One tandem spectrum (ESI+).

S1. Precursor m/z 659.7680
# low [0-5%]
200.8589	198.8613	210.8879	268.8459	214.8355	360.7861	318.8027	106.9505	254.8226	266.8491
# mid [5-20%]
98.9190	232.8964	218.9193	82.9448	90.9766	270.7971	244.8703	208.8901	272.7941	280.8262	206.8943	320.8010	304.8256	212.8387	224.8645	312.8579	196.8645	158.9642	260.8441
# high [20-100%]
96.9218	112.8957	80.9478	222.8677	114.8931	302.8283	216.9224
Likely inorganic or metal-containing ion. (p = 0.65). Retention time: 0.6 min.

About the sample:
Sample origin: Ceratotherium simum
Mass spectrometer: Q Exactive
Study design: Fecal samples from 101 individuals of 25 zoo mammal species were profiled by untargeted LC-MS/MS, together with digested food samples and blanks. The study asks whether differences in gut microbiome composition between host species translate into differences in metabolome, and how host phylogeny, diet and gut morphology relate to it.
Method: LC-MS/MS, Q Exactive, DDA
Material: feces
Extract: 50% methanol
Dataset: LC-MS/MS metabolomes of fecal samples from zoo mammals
